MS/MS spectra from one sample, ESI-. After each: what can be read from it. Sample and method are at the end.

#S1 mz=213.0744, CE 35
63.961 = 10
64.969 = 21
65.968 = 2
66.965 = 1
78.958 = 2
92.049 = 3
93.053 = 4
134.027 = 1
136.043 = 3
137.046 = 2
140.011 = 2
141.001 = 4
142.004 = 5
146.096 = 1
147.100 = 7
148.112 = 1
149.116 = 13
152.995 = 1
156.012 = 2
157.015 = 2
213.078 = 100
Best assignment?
Low-mass fragments fit 92.049 C6H6N-. The spectrum may be mixed. RT = 12.4 min

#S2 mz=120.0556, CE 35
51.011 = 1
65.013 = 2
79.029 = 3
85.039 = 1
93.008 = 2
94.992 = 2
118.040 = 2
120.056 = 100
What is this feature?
Likely formula C6H7N3 ([M-H]-, ion C6H6N3-). RT = 12.4 min

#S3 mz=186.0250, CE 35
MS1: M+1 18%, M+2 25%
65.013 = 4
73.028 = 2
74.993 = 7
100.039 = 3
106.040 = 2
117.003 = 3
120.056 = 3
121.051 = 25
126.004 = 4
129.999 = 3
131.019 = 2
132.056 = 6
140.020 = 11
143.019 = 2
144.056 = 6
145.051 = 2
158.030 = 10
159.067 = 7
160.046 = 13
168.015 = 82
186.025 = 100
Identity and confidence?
Unknown. RT = 12.3 min

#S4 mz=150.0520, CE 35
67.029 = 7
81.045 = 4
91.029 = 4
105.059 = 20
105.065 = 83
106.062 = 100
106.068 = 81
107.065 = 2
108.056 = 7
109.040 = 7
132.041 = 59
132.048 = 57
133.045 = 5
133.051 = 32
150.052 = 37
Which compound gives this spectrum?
Neutral losses: H2O to 132.041, CO2 to 106.062. Low-mass fragments fit 133.051 C6H5N4-, 109.040 C5H5N2O-, 108.056 C5H6N3-. The spectrum may be mixed. RT = 12.4 min

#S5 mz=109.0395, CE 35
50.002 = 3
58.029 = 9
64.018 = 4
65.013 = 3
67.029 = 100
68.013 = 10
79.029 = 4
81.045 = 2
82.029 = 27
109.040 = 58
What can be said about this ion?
Neutral losses: HCN to 82.029, C2H2O to 67.029. Low-mass fragments fit 82.029 C4H4NO-, 68.013 C3H2NO-, 67.029 C3H3N2-. RT = 12.3 min

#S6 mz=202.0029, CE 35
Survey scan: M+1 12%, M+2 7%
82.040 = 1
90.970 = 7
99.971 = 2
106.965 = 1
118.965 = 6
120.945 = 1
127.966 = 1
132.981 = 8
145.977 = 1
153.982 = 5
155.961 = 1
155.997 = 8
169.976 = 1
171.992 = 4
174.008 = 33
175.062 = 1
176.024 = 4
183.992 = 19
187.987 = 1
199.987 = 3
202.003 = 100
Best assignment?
Reads as inorganic or metal-containing ion. This scan alone may not settle the call. Confidence 0.78. RT = 12.4 min

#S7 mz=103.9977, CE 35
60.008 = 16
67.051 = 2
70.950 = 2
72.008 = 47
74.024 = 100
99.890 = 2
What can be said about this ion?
Neutral losses: CO2 to 60.008. Low-mass fragments fit 72.008 C2H2NO2-. RT = 12.4 min

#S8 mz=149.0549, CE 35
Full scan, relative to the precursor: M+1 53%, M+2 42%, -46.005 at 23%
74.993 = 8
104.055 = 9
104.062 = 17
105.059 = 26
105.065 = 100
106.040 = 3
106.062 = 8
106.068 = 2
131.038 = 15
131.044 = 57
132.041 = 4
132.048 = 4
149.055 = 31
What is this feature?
Neutral losses: H2O to 131.044, CO2 to 105.065. RT = 12.3 min

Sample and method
Instrument: Q Exactive
Study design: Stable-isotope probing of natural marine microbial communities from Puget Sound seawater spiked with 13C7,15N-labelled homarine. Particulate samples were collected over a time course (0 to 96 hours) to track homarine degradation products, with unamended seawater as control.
Latitude and longitude as deposited: 48.15 N, 123.01 W
Dose: 90 nM
Method: HILIC negative mode DDA
Time: 24 hours
Material: marine particulate matter on filter
Treatment: 13C7,15N-labelled homarine
Setting: Puget Sound seawater, 8 m depth, summer
Project: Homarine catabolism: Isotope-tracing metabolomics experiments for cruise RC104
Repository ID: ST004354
